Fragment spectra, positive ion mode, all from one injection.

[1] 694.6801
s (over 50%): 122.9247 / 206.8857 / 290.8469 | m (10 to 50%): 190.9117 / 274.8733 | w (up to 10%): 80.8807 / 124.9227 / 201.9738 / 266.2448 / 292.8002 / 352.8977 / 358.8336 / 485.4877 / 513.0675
Reads as inorganic or metal-containing ion. tR 2.9 min.

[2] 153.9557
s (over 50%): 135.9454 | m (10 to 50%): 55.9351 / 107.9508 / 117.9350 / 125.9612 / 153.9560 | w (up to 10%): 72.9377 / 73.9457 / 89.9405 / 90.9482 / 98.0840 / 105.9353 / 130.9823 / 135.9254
Reads as inorganic or metal-containing ion. tR 3.1 min.

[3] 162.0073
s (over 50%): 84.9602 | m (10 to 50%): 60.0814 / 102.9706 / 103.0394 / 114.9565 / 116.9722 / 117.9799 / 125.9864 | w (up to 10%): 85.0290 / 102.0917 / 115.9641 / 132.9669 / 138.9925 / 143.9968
Reads as inorganic or metal-containing ion. A better scan would help confirm this. tR 3.1 min.

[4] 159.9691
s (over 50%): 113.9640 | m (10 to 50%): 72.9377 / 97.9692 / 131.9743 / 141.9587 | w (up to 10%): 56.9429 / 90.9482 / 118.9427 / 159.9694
Reads as inorganic or metal-containing ion. tR 2.9 min.

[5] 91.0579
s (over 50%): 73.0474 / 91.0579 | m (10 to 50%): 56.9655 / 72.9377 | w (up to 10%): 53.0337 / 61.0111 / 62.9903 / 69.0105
Reads as siloxane background ion. tR 3.1 min.

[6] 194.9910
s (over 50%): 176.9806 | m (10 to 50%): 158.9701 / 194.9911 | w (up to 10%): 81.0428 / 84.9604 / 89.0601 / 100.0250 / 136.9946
Reads as inorganic or metal-containing ion. tR 3.1 min.

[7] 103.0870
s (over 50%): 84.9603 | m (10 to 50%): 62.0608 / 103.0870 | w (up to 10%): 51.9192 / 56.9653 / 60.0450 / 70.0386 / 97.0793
Tentative composition C4H11N2O+. Much of the strong signal is not assigned to this ion. tR 2.9 min.

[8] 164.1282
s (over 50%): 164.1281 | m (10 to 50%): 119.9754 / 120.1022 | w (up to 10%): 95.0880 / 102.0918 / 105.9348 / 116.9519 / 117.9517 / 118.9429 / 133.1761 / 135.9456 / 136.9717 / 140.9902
The ion is C7H18NO3+. A better scan would help confirm this. tR 2.9 min.

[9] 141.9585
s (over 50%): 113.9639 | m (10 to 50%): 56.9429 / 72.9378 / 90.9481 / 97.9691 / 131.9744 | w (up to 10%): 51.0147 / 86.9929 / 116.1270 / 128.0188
Reads as inorganic or metal-containing ion. tR 3.0 min.

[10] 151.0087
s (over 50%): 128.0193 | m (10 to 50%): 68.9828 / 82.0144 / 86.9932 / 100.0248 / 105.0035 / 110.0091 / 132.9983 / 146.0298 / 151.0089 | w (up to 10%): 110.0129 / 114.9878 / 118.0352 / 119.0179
Probably not a sample metabolite as such: magnesium adduct ion, MgC3H6NO3Na+. tR 3.1 min.

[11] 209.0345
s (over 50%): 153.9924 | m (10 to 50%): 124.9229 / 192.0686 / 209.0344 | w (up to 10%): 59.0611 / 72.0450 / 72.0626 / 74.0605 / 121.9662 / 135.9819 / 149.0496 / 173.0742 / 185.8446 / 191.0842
Small ions: 72.0450 C3H6NO+, 59.0611 C2H7N2+. Formula: undetermined. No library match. tR 3.0 min.

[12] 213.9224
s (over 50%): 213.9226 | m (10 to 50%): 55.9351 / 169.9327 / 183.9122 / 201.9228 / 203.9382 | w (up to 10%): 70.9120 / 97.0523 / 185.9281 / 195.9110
Reads as inorganic or metal-containing ion. tR 3.1 min.

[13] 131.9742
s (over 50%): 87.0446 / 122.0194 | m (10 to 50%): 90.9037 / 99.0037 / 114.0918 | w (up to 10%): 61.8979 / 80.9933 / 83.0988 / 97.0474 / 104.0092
Formula: undetermined. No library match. tR 3.1 min.

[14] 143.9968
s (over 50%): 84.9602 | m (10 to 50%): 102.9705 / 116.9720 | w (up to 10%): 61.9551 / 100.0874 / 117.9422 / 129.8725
Reads as inorganic or metal-containing ion. tR 3.1 min.

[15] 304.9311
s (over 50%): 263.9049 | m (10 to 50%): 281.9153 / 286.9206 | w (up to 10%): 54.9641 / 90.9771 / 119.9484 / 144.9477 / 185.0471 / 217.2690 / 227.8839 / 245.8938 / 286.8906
Reads as inorganic or metal-containing ion. tR 3.1 min.

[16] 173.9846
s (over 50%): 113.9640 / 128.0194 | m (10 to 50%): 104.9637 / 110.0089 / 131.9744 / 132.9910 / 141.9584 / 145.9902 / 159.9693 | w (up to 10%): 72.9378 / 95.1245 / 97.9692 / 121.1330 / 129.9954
Reads as inorganic or metal-containing ion. tR 3.0 min.

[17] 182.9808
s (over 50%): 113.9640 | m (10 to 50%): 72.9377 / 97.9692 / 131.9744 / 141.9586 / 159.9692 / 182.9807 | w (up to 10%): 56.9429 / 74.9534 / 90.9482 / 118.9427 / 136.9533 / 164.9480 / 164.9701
Reads as inorganic or metal-containing ion. tR 3.1 min.

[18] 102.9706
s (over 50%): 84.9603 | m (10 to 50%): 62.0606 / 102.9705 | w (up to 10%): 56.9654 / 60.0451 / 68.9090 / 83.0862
Reads as inorganic or metal-containing ion. tR 2.9 min.

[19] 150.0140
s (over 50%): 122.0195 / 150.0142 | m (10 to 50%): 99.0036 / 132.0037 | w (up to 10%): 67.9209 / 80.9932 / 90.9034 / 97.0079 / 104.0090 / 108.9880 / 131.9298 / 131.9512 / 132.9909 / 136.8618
Mass differences fit H2O to 132.0037, CO to 122.0195, CH2O2 to 104.0090. Formula: undetermined. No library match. tR 3.0 min.

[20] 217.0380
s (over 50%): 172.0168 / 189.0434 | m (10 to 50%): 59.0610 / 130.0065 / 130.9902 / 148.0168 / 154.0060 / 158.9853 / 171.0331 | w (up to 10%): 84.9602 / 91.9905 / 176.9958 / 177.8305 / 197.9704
Mass differences fit CO to 189.0434, CH3NO to 172.0168, CH2O2 to 171.0331. Small ions: 59.0610 C2H7N2+. Formula candidates: C9H10KN2O2+ (77% of fragment height); C8H10ClN2O3+ (84% of fragment height). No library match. tR 2.9 min.

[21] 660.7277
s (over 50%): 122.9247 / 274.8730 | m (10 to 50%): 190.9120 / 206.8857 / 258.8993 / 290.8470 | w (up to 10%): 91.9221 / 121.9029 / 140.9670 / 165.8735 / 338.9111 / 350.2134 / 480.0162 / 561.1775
Reads as inorganic or metal-containing ion. tR 2.9 min.

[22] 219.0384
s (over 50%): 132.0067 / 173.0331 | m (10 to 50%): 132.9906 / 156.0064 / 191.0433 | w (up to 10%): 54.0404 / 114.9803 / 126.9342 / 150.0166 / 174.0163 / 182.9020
Mass differences fit CO to 191.0433, CH2O2 to 173.0331. Formula candidates: C3H12N2O7P+ (72% of fragment height). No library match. tR 3.0 min.

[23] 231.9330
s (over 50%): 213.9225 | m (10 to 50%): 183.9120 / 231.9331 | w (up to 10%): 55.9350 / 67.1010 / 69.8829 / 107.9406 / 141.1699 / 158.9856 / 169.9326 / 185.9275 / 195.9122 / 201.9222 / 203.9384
Reads as inorganic or metal-containing ion. tR 3.1 min.

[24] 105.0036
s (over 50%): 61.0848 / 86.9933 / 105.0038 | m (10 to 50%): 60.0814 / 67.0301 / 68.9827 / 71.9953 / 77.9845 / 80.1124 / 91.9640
Probably not a sample metabolite as such: magnesium adduct ion, MgCH5O4+. A better scan would help confirm this. tR 3.0 min.

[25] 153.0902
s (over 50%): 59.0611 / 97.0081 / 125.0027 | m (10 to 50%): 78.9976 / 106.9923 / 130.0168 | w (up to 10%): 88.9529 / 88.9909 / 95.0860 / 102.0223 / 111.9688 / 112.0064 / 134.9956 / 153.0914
Tentative composition C9H13O2+. A better scan would help confirm this. Much of the strong signal is not assigned to this ion. tR 3.1 min.

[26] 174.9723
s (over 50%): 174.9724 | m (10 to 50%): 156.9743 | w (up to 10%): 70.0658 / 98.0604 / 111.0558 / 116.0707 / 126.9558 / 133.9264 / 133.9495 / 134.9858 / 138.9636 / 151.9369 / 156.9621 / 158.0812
Mass differences fit H2O to 156.9621. Formula: undetermined. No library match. tR 3.1 min.

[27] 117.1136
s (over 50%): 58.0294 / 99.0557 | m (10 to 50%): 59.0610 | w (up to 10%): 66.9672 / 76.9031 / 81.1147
Small ions: 59.0610 C2H7N2+. Formula: undetermined. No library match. tR 2.9 min.

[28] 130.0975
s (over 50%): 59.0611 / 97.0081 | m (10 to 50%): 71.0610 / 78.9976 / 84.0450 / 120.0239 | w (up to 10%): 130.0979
The ion is C5H12N3O+. A better scan would help confirm this. tR 3.1 min.
Annotated peaks: 130.0979 = precursor | 84.0450 = C4H6NO+ (CH6N2 lost) | 71.0610 = C3H7N2+ (C2H5NO lost) | 59.0611 = C2H7N2+ (C3H5NO lost)

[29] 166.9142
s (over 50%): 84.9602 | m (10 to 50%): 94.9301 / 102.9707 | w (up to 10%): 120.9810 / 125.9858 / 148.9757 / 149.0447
Reads as inorganic or metal-containing ion. tR 2.9 min.

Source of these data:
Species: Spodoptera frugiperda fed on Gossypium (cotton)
Acquired on: Q Exactive
Preparation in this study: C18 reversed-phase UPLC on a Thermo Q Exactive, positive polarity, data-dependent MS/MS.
Material: larval faeces
Method: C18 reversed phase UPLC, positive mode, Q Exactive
Dataset: Massive Cotton pos gutcontent faeces
